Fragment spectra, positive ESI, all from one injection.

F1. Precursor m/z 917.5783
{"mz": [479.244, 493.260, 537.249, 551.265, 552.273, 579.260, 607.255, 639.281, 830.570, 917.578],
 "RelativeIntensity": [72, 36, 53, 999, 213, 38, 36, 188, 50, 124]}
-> Tentative composition C56H77N4O7+. Estimated probability 0.68. RT = 768 s.
Possible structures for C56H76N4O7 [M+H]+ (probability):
- C=Cc1c(C)c2cc3nc(c4c5nc(cc6[nH]c(cc1[nH]2)c(C)c6CC)C(C)=C5C(=O)OC4(OC)C(=O)OC)C(CCC(=O)OCC=C(C)CCCC(C)CCCC(C)CCCC(C)C)C3C 0.12
- C=Cc1c2[nH]c(c1C)C=C1N=C(C(=C(O)C(=O)OC)C3=NC(=CC4=NC(=C2)C(C)=C4CC)C(C)=C3C(=O)OC)C(CCC(=O)OCC=C(C)CCCC(C)CCCC(C)CCCC(C)C)C1C 0.06
- other 0.82
Peak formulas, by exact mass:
- 917.578 = precursor
- 639.281 = C36H39N4O7+
- 552.273 = C30H38N3O7+
- 551.265 = C33H35N4O4+
- 537.249 = C32H33N4O4+

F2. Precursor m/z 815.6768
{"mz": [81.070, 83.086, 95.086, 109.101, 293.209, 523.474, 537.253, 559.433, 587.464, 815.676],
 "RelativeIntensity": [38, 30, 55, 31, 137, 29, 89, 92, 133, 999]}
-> Tentative composition C51H91O7+. Another ion of the same compound would help confirm this. RT = 758 s

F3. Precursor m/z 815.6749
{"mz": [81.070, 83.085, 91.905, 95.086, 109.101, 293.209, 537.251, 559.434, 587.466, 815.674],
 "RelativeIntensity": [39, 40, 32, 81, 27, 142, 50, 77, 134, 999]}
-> Tentative composition C49H92NaO7+. RT = 764 s.
Peak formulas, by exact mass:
- 815.674 = precursor
- 587.466 = C35H64NaO5+
- 559.434 = C33H60NaO5+
- 293.209 = C16H30NaO3+
- 109.101 = C8H13+
- 95.086 = C7H11+
- 83.085 = C6H11+
- 81.070 = C6H9+

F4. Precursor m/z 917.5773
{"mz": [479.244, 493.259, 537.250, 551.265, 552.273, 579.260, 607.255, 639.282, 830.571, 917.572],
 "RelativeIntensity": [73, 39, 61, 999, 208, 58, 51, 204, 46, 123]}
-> Tentative composition C56H77N4O7+. Estimated probability 0.68. RT = 756 s.
Possible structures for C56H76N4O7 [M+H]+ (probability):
- C=Cc1c(C)c2cc3nc(c4c5nc(cc6[nH]c(cc1[nH]2)c(C)c6CC)C(C)=C5C(=O)OC4(OC)C(=O)OC)C(CCC(=O)OCC=C(C)CCCC(C)CCCC(C)CCCC(C)C)C3C 0.12
- C=Cc1c2[nH]c(c1C)C=C1N=C(C(=C(O)C(=O)OC)C3=NC(=CC4=NC(=C2)C(C)=C4CC)C(C)=C3C(=O)OC)C(CCC(=O)OCC=C(C)CCCC(C)CCCC(C)CCCC(C)C)C1C 0.06
- other 0.82
Peak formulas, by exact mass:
- 917.572 = precursor
- 639.282 = C36H39N4O7+
- 607.255 = C35H35N4O6+
- 579.260 = C34H35N4O5+
- 552.273 = C30H38N3O7+
- 551.265 = C33H35N4O4+
- 537.250 = C32H33N4O4+

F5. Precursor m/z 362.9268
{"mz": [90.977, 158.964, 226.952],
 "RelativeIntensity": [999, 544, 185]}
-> Likely inorganic or metal-containing ion. Estimated probability 0.80. RT = 763 s

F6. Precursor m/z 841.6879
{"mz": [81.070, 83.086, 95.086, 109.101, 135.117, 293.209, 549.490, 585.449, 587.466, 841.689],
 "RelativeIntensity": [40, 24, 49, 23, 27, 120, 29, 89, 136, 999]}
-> Tentative composition C51H94NaO7+. RT = 766 s.
Peak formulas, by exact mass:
- 841.689 = precursor
- 585.449 = C35H62NaO5+
- 549.490 = C35H65O4+
- 293.209 = C16H30NaO3+
- 135.117 = C10H15+
- 109.101 = C8H13+
- 95.086 = C7H11+
- 83.086 = C6H11+
- 81.070 = C6H9+

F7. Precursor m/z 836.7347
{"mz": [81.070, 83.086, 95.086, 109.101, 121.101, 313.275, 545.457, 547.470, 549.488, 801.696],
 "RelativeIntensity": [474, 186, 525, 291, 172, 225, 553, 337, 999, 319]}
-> Tentative composition C51H98NO7+. RT = 765 s.
Peak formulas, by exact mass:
- 801.696 = C51H93O6+ (H2O + NH3 lost)
- 549.488 = C35H65O4+
- 313.275 = C19H37O3+
- 121.101 = C9H13+
- 109.101 = C8H13+
- 95.086 = C7H11+
- 83.086 = C6H11+
- 81.070 = C6H9+

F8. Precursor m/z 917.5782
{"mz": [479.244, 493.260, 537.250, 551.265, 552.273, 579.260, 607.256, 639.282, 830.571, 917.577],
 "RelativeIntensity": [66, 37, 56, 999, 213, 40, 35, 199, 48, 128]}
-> Tentative composition C56H77N4O7+. Estimated probability 0.68. RT = 773 s.
Possible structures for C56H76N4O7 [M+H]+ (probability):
- C=Cc1c(C)c2cc3nc(c4c5nc(cc6[nH]c(cc1[nH]2)c(C)c6CC)C(C)=C5C(=O)OC4(OC)C(=O)OC)C(CCC(=O)OCC=C(C)CCCC(C)CCCC(C)CCCC(C)C)C3C 0.12
- C=Cc1c2[nH]c(c1C)C=C1N=C(C(=C(O)C(=O)OC)C3=NC(=CC4=NC(=C2)C(C)=C4CC)C(C)=C3C(=O)OC)C(CCC(=O)OCC=C(C)CCCC(C)CCCC(C)CCCC(C)C)C1C 0.06
- other 0.82
Peak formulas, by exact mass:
- 917.577 = precursor
- 639.282 = C36H39N4O7+
- 551.265 = C33H35N4O4+
- 537.250 = C32H33N4O4+

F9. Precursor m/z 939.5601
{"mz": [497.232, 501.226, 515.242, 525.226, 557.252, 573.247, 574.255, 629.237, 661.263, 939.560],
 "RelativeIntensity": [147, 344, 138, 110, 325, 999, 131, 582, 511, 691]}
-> Tentative composition C56H76N4NaO7+. Another ion of the same compound would help confirm this. Estimated probability 0.70. RT = 771 s.
Peak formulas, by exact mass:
- 939.560 = precursor
- 661.263 = C36H38N4NaO7+
- 629.237 = C35H34N4NaO6+
- 573.247 = C33H34N4NaO4+

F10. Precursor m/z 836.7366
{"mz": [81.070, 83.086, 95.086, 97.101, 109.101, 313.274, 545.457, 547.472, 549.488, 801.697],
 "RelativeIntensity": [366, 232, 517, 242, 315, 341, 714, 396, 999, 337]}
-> Tentative composition C51H98NO7+. RT = 759 s.
Peak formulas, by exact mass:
- 801.697 = C51H93O6+ (H2O + NH3 lost)
- 549.488 = C35H65O4+
- 547.472 = C35H63O4+
- 313.274 = C19H37O3+
- 109.101 = C8H13+
- 97.101 = C7H13+
- 95.086 = C7H11+
- 83.086 = C6H11+
- 81.070 = C6H9+

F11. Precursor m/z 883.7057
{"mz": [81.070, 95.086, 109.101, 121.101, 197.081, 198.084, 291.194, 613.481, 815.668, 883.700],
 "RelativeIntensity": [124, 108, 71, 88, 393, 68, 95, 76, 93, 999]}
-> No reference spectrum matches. No formula scored well. By mass alone: 121.101 C9H13+, 109.101 C8H13+, 95.086 C7H11+, 81.070 C6H9+. RT = 761 s

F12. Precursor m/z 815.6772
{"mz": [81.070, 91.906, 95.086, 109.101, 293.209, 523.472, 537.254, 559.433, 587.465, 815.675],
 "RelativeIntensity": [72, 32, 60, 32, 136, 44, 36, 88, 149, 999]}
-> Tentative composition C49H92NaO7+. Another ion of the same compound would help confirm this. Estimated probability 0.51. RT = 765 s.
Peak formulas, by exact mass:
- 815.675 = precursor
- 587.465 = C35H64NaO5+
- 559.433 = C33H60NaO5+
- 293.209 = C16H30NaO3+
- 109.101 = C8H13+
- 95.086 = C7H11+
- 81.070 = C6H9+

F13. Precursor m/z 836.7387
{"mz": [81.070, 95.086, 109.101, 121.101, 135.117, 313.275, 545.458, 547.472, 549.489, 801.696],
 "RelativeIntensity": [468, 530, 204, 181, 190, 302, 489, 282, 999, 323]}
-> Tentative composition C51H98NO7+. RT = 770 s.
Peak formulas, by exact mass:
- 801.696 = C51H93O6+ (H2O + NH3 lost)
- 549.489 = C35H65O4+
- 547.472 = C35H63O4+
- 135.117 = C10H15+
- 121.101 = C9H13+
- 109.101 = C8H13+
- 95.086 = C7H11+
- 81.070 = C6H9+

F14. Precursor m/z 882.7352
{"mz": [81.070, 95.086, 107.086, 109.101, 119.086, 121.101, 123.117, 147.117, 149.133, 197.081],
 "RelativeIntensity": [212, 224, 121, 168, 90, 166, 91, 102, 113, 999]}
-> Likely Ubiquinol, COc1c(O)c(C)c(CC=C(C)CCC=C(C)CCC=C(C)CCC=C(C)CCC=C(C)CCC=C(C)CCC=C(C)CCC=C(C)CCC=C(C)CCC=C(C)C)c(O)c1OC (C59H92O4, [M+NH4]+). Estimated probability 0.71. RT = 769 s.
Possible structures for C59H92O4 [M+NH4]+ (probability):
- Ubiquinol, COc1c(O)c(C)c(CC=C(C)CCC=C(C)CCC=C(C)CCC=C(C)CCC=C(C)CCC=C(C)CCC=C(C)CCC=C(C)CCC=C(C)CCC=C(C)C)c(O)c1OC 0.71
- other 0.29
Peak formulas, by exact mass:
- 197.081 = C10H13O4+ (*Cc1c(C)c(O)c(OC)c(OC)c1O)
- 149.133 = C11H17+
- 147.117 = C11H15+
- 123.117 = C9H15+ (*C=C(C)CCC=C(C)C)
- 121.101 = C9H13+
- 119.086 = C9H11+
- 109.101 = C8H13+
- 107.086 = C8H11+
- 95.086 = C7H11+
- 81.070 = C6H9+

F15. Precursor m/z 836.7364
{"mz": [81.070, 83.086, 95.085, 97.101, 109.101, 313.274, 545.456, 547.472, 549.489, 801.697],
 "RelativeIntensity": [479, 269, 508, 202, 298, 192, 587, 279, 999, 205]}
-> Tentative composition C51H98NO7+. RT = 771 s.
Peak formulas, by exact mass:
- 801.697 = C51H93O6+ (H2O + NH3 lost)
- 549.489 = C35H65O4+
- 547.472 = C35H63O4+
- 313.274 = C19H37O3+
- 109.101 = C8H13+
- 97.101 = C7H13+
- 95.085 = C7H11+
- 83.086 = C6H11+
- 81.070 = C6H9+

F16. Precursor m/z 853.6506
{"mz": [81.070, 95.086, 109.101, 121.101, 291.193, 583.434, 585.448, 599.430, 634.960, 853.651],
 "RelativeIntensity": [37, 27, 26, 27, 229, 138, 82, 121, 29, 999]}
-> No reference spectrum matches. No formula scored well. By mass alone: 121.101 C9H13+, 109.101 C8H13+, 95.086 C7H11+, 81.070 C6H9+. RT = 759 s

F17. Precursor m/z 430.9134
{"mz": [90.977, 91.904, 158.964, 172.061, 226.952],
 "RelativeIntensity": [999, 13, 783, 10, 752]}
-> Reads as salt cluster ion (C6H6O12Na7+). Estimated probability 0.84. RT = 757 s

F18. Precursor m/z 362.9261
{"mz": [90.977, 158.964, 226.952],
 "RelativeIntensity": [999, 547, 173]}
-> Likely inorganic or metal-containing ion. Estimated probability 0.80. RT = 756 s

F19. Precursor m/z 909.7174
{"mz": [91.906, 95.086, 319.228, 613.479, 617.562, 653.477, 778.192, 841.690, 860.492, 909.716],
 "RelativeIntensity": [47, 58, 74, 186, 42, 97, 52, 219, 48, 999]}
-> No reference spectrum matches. No formula scored well. By mass alone: 95.086 C7H11+. RT = 759 s

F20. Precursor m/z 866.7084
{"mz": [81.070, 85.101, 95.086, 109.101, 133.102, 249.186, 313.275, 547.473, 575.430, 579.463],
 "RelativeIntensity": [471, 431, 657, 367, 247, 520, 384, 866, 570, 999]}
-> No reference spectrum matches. No formula scored well. By mass alone: 133.102 C10H13+, 109.101 C8H13+, 95.086 C7H11+, 85.101 C6H13+, 81.070 C6H9+. RT = 761 s

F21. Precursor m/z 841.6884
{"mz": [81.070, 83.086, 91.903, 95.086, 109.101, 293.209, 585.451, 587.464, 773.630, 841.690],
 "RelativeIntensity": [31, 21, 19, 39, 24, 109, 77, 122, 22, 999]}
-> Tentative composition C51H94NaO7+. RT = 769 s.
Peak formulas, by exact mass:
- 841.690 = precursor
- 587.464 = C35H64NaO5+
- 585.451 = C35H62NaO5+
- 293.209 = C16H30NaO3+
- 109.101 = C8H13+
- 95.086 = C7H11+
- 83.086 = C6H11+
- 81.070 = C6H9+

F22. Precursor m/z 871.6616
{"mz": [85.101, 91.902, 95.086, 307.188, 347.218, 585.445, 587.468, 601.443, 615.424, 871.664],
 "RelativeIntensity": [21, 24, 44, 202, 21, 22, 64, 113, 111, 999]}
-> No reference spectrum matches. No formula scored well. By mass alone: 95.086 C7H11+, 85.101 C6H13+. RT = 764 s

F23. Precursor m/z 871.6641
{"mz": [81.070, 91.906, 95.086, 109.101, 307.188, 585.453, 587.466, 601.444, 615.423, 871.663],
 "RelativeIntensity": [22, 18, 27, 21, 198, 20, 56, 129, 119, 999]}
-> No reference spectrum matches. No formula scored well. By mass alone: 109.101 C8H13+, 95.086 C7H11+, 81.070 C6H9+. RT = 763 s

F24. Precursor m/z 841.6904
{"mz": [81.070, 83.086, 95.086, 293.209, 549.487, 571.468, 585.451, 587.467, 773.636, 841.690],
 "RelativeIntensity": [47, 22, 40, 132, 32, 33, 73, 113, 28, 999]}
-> Tentative composition C51H94NaO7+. RT = 768 s.
Peak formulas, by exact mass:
- 841.690 = precursor
- 585.451 = C35H62NaO5+
- 293.209 = C16H30NaO3+
- 95.086 = C7H11+
- 83.086 = C6H11+
- 81.070 = C6H9+

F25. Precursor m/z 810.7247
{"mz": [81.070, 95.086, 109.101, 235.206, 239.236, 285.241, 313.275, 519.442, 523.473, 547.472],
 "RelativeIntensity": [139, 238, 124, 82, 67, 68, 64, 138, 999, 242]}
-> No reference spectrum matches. No formula scored well. By mass alone: 109.101 C8H13+, 95.086 C7H11+, 81.070 C6H9+. RT = 767 s

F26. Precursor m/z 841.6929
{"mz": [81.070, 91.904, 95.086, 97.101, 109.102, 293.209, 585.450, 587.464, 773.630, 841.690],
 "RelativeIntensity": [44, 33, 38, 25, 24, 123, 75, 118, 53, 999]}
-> Tentative composition C51H94NaO7+. RT = 770 s.
Peak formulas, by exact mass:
- 841.690 = precursor
- 587.464 = C35H64NaO5+
- 585.450 = C35H62NaO5+
- 293.209 = C16H30NaO3+
- 109.102 = C8H13+
- 97.101 = C7H13+
- 95.086 = C7H11+
- 81.070 = C6H9+

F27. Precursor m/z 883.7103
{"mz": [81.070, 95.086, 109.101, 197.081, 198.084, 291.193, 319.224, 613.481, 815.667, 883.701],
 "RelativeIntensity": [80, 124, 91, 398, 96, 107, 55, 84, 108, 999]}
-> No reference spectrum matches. No formula scored well. By mass alone: 109.101 C8H13+, 95.086 C7H11+, 81.070 C6H9+. RT = 760 s

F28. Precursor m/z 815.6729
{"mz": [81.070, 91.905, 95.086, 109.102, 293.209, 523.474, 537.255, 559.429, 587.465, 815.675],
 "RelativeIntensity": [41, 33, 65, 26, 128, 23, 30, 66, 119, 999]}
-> Tentative composition C49H92NaO7+. RT = 763 s.
Peak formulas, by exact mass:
- 815.675 = precursor
- 587.465 = C35H64NaO5+
- 523.474 = C33H63O4+
- 293.209 = C16H30NaO3+
- 109.102 = C8H13+
- 95.086 = C7H11+
- 81.070 = C6H9+

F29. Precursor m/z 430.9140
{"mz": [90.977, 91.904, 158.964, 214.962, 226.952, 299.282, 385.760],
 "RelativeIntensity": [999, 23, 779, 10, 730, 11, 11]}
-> Reads as salt cluster ion (C6H6O12Na7+). Estimated probability 0.84. RT = 771 s

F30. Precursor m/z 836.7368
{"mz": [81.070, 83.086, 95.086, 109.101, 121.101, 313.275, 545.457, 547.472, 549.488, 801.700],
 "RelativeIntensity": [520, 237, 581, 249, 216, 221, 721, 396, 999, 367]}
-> Tentative composition C51H98NO7+. RT = 764 s.
Peak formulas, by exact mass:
- 801.700 = C51H93O6+ (H2O + NH3 lost)
- 549.488 = C35H65O4+
- 547.472 = C35H63O4+
- 313.275 = C19H37O3+
- 121.101 = C9H13+
- 109.101 = C8H13+
- 95.086 = C7H11+
- 83.086 = C6H11+
- 81.070 = C6H9+

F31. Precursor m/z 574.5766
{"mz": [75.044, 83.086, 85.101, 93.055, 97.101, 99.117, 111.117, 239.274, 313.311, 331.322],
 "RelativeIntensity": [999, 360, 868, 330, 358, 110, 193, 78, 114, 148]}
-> Tentative composition C35H76NO4+. Estimated probability 0.51. RT = 759 s.
Peak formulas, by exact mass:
- 331.322 = C20H43O3+
- 313.311 = C20H41O2+
- 239.274 = C17H35+
- 111.117 = C8H15+
- 99.117 = C7H15+
- 97.101 = C7H13+
- 93.055 = C3H9O3+
- 85.101 = C6H13+
- 83.086 = C6H11+
- 75.044 = C3H7O2+

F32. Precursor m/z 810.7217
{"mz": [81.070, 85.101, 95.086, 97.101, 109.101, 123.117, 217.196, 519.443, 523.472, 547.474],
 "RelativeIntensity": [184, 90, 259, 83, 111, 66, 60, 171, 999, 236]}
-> Tentative composition C49H96NO7+. RT = 762 s.
Peak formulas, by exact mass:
- 523.472 = C33H63O4+
- 217.196 = C16H25+
- 123.117 = C9H15+
- 109.101 = C8H13+
- 97.101 = C7H13+
- 95.086 = C7H11+
- 85.101 = C6H13+
- 81.070 = C6H9+

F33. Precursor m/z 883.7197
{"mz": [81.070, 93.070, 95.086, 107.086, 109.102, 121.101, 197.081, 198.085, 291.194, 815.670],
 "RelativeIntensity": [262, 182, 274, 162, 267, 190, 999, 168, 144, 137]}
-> Tentative composition C59H95O5+. Estimated probability 0.51. RT = 762 s.
Peak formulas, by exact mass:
- 815.670 = C58H87O2+ (CH8O3 lost)
- 197.081 = C10H13O4+
- 121.101 = C9H13+
- 109.102 = C8H13+
- 107.086 = C8H11+
- 95.086 = C7H11+
- 93.070 = C7H9+
- 81.070 = C6H9+

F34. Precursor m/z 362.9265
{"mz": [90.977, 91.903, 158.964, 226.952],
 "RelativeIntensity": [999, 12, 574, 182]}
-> Likely inorganic or metal-containing ion. Estimated probability 0.80. RT = 769 s

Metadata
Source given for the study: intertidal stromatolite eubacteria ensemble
Mass spectrometer: Q Exactive
Preparation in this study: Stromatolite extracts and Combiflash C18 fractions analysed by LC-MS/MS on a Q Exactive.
Setting: intertidal pool
Data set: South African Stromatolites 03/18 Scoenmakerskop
